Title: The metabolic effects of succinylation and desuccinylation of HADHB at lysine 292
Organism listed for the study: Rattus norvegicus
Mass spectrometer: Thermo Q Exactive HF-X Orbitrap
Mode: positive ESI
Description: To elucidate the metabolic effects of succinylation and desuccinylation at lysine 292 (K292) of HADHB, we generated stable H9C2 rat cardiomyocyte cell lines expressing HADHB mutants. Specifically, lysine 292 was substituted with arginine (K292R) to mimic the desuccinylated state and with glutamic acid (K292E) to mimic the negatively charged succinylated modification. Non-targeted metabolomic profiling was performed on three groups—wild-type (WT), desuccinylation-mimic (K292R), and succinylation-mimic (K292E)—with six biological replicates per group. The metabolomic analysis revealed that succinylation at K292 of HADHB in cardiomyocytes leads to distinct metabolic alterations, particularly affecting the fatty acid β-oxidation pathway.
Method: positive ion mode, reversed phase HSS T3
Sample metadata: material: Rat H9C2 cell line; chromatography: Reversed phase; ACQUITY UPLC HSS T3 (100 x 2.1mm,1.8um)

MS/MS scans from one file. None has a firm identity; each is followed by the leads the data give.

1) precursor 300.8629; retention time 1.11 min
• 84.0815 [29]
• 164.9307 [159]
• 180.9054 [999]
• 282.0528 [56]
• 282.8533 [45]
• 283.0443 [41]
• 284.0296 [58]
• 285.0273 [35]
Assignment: Reads as inorganic or metal-containing ion.

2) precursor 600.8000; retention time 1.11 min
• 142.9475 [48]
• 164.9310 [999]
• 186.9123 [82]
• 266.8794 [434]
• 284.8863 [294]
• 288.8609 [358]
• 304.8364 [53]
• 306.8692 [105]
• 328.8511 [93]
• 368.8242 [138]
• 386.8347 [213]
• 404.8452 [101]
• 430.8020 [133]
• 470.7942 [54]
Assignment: Reads as inorganic or metal-containing ion.

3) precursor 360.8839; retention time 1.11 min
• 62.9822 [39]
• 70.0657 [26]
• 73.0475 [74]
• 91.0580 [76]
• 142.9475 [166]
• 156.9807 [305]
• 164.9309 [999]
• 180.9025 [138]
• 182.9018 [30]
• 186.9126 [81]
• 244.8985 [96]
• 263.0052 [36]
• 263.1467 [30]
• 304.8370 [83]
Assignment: Reads as inorganic or metal-containing ion.

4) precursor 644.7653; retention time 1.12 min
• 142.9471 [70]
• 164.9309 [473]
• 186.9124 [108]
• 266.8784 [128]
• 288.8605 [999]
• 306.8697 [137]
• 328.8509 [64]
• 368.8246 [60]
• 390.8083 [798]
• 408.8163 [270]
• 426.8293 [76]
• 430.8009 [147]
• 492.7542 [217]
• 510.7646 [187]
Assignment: Reads as inorganic or metal-containing ion.

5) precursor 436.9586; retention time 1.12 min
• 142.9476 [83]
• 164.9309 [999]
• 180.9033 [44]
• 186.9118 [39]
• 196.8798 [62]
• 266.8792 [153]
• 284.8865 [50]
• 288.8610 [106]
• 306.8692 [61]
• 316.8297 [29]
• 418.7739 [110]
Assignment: Reads as inorganic or metal-containing ion.

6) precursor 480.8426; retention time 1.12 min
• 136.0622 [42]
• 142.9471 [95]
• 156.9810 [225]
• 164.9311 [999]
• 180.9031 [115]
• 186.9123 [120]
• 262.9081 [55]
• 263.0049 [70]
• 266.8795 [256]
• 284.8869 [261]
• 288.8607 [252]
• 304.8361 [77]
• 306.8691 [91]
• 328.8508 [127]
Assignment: Reads as inorganic or metal-containing ion.

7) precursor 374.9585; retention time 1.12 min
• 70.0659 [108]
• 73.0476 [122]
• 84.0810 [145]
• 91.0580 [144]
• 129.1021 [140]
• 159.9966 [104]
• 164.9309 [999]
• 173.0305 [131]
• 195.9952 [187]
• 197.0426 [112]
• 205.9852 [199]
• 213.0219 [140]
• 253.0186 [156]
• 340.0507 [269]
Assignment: Small ions: 84.0810 C5H10N+, 70.0659 C4H8N+. Formula: undetermined. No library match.

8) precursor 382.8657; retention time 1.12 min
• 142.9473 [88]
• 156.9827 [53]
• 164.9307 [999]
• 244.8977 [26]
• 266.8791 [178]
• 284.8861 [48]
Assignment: Reads as inorganic or metal-containing ion.

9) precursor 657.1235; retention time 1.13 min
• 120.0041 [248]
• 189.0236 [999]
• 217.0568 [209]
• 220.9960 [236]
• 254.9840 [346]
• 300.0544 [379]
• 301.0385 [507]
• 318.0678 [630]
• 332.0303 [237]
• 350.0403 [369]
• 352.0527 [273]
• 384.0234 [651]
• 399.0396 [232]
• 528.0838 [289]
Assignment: Neutral losses: C5H7NO3 to 528.0838. Formula: undetermined. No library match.

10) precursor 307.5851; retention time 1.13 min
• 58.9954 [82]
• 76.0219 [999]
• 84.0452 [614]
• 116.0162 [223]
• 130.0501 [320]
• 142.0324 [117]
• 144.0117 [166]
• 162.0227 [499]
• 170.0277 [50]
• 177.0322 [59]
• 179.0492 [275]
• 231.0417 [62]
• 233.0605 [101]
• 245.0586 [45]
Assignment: Small ions: 84.0452 C4H6NO+. Formula: undetermined. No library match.

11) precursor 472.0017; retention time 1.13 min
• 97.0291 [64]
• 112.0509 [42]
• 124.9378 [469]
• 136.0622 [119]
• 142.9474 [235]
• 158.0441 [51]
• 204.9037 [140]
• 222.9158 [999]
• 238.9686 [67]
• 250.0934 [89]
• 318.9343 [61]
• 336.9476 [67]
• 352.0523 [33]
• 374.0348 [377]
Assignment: Reads as inorganic or metal-containing ion.

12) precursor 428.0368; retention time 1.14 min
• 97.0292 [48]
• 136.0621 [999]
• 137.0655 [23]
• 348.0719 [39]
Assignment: [M+H]+ of C10H15N5O10P2; best candidate, uncertain: Adenosine 5'-diphosphate, Nc1ncnc2c1ncn2C1OC(COP(=O)(O)OP(=O)(O)O)C(O)C1O. Likely class: Purine nucleotides.
Peak assignments: 136.0621 C5H6N5+; 97.0292 C5H5O2+
Ranked candidates for C10H15N5O10P2 [M+H]+: Adenosine 5'-diphosphate, Nc1ncnc2c1ncn2C1OC(COP(=O)(O)OP(=O)(O)O)C(O)C1O (69%); Adenosine 3',5'-diphosphate, Nc1ncnc2c1ncn2C1OC(COP(=O)(O)O)C(OP(=O)(O)O)C1O (5%); none of these (26%)

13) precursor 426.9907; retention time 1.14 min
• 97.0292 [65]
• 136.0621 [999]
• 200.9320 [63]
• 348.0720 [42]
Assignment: [M+Na]+ of C9H14N2O12P2; best candidate, uncertain: Uridine 5'-diphosphate, O=c1ccn(C2OC(COP(=O)(O)OP(=O)(O)O)C(O)C2O)c(=O)[nH]1. Likely class: Pyrimidine nucleotides. A better scan would help confirm this.
Peak assignments: 97.0292 C5H5O2+
Ranked candidates for C9H14N2O12P2 [M+Na]+: Uridine 5'-diphosphate, O=c1ccn(C2OC(COP(=O)(O)OP(=O)(O)O)C(O)C2O)c(=O)[nH]1 (56%); none of these (44%)

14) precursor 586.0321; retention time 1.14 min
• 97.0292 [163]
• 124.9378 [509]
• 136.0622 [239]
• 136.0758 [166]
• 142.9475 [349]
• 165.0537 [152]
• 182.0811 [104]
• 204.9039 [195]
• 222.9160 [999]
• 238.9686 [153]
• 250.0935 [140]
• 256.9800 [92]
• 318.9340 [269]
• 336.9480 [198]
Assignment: Small ions: 136.0622 C5H6N5+, 97.0292 C5H5O2+. Formula: undetermined. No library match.

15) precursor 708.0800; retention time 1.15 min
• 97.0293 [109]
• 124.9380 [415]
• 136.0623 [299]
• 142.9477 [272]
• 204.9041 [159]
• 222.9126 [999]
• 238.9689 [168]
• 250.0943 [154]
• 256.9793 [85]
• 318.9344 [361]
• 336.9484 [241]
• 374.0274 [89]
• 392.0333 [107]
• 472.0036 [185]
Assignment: Small ions: 136.0623 C5H6N5+, 97.0293 C5H5O2+. Formula: undetermined. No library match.

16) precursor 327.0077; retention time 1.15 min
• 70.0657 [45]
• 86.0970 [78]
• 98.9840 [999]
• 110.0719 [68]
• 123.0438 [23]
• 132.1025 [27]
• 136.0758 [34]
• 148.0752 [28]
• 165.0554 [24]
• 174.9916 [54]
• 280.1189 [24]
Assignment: Small ions: 110.0719 C5H8N3+, 86.0970 C5H12N+. Formula: undetermined. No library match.

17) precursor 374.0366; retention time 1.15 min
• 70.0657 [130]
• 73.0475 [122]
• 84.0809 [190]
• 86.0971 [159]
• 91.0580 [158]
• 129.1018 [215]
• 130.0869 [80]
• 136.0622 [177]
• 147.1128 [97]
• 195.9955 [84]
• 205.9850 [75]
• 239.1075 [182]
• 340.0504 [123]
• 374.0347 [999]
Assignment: Neutral losses: H2S to 340.0504. Small ions: 147.1128 C6H15N2O2+, 136.0622 C5H6N5+, 130.0869 C6H12NO2+, 86.0971 C5H12N+, 84.0809 C5H10N+, 70.0657 C4H8N+. Formula: undetermined. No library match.

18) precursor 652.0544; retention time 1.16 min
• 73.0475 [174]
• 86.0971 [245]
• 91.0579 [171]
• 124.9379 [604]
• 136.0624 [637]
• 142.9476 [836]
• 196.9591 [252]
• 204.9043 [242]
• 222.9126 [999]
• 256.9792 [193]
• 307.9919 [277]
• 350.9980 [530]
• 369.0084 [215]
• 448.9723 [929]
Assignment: Small ions: 136.0624 C5H6N5+, 86.0971 C5H12N+. Formula: undetermined. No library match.

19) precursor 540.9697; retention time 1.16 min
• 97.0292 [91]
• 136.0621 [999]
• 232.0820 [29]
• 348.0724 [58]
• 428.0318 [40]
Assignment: Small ions: 136.0621 C5H6N5+, 97.0292 C5H5O2+. Formula: undetermined. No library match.

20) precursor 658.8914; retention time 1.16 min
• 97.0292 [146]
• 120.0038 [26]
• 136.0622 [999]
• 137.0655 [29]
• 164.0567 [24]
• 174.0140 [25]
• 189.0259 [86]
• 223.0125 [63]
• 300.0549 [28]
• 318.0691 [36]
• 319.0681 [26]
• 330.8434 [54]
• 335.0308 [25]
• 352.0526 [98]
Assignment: Small ions: 136.0622 C5H6N5+, 97.0292 C5H5O2+. Formula: undetermined. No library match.

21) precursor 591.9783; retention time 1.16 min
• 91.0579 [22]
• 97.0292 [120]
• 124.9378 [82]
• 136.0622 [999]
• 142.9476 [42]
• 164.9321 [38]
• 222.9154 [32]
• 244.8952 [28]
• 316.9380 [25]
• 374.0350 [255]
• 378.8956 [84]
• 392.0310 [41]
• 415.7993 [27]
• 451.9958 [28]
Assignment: Small ions: 136.0622 C5H6N5+, 97.0292 C5H5O2+. Formula: undetermined. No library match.

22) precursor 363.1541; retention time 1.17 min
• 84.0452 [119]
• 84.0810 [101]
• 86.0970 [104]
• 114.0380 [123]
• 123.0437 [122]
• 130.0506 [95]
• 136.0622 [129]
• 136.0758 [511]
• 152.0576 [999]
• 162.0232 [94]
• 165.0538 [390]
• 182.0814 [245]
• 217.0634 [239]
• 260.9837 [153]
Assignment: Small ions: 136.0622 C5H6N5+, 130.0506 C5H8NO3+, 86.0970 C5H12N+, 84.0810 C5H10N+, 84.0452 C4H6NO+. Formula: undetermined. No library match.

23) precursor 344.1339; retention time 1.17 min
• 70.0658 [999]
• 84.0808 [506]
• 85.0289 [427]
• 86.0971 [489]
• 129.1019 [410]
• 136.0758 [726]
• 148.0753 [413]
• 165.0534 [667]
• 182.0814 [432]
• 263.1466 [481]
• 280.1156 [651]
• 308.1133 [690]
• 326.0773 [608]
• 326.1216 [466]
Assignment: Likely N-Fructosyl tyrosine, O=C(O)C(Cc1ccc(O)cc1)NCC1(O)OC(CO)C(O)C1O or a close isomer (C15H21NO8, [M+H]+). Likely class: Carboxylic acids and derivatives.
Peak assignments: 308.1133 C15H18NO6+ loss of 2 H2O; 182.0814 C9H12NO3+ loss of C6H10O5; 148.0753 C9H10NO+ loss of C6H12O7; 136.0758 C8H10NO+; 86.0971 C5H12N+; 85.0289 C4H5O2+; 84.0808 C5H10N+; 70.0658 C4H8N+
Ranked candidates for C15H21NO8 [M+H]+: N-Fructosyl tyrosine, O=C(O)C(Cc1ccc(O)cc1)NCC1(O)OC(CO)C(O)C1O (22%); N-(1-deoxy-fructopyranos-1-yl)-tyrosine betaine, O=C(O)C(Cc1ccc(O)cc1)NCC1(O)OCC(O)C(O)C1O (8%); O=C(O)C(Cc1ccc(O)cc1)NCC(=O)C(O)C(O)C(O)CO (4%); NC(Cc1ccc(O)cc1)C(=O)OCC1(O)OC(CO)C(O)C1O (3%); none of these (63%)

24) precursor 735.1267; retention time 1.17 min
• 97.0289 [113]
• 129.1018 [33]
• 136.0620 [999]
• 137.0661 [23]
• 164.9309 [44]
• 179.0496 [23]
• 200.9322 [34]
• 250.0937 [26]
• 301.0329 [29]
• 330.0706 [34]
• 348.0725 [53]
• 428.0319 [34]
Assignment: Small ions: 136.0620 C5H6N5+, 97.0289 C5H5O2+. Formula: undetermined. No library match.

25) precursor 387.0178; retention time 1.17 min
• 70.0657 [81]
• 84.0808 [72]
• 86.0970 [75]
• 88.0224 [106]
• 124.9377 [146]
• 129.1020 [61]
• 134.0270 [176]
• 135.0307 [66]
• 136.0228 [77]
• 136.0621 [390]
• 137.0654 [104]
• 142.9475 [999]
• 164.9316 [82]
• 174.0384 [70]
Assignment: Small ions: 136.0621 C5H6N5+, 86.0970 C5H12N+, 84.0808 C5H10N+, 70.0657 C4H8N+. Formula: undetermined. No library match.

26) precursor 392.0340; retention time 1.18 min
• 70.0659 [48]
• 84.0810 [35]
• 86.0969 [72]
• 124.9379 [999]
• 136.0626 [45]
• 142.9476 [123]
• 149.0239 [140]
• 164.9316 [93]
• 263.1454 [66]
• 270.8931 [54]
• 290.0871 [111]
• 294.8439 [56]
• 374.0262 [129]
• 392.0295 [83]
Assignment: Neutral losses: H2O to 374.0262. Small ions: 86.0969 C5H12N+. Formula: undetermined. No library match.

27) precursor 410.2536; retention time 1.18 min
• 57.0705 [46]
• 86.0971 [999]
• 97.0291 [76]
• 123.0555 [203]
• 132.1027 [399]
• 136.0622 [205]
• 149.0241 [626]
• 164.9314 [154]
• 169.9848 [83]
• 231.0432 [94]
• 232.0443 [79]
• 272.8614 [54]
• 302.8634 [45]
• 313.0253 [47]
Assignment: Ion formula probably C22H36NO6+.
Peak assignments: 149.0241 C8H5O3+; 132.1027 C6H14NO2+; 97.0291 C5H5O2+; 86.0971 C5H12N+; 57.0705 C4H9+

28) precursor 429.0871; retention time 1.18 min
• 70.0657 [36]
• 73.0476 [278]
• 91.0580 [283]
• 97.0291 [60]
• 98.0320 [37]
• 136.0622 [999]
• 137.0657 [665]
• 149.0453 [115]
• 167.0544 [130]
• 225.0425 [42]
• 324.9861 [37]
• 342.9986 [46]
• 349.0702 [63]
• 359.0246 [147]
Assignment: Reads as siloxane background ion. A better scan would help confirm this.

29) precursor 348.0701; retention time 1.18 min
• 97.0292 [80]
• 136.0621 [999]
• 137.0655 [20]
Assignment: [M+H]+ of C10H14N5O7P, probably adenosine 5'-monophosphate, Nc1ncnc2c1ncn2C1OC(COP(=O)(O)O)C(O)C1O. Likely class: Purine nucleotides.
Peak assignments: 136.0621 C5H6N5+ protonated adenine; 97.0292 C5H5O2+
Ranked candidates for C10H14N5O7P [M+H]+: adenosine 5'-monophosphate, Nc1ncnc2c1ncn2C1OC(COP(=O)(O)O)C(O)C1O (79%); 2'-Adenylic acid, Nc1ncnc2c1ncn2C1OC(CO)C(O)C1OP(=O)(O)O (5%); 3'-AMP, Nc1ncnc2c1ncn2C1OC(CO)C(OP(=O)(O)O)C1O (4%); 7-(5-O-phosphono-ribofuranosyl)-7H-purin-2-amine, N=c1nc2ncn(C3OC(COP(=O)(O)O)C(O)C3O)c2c[nH]1 (3%); none of these (9%)
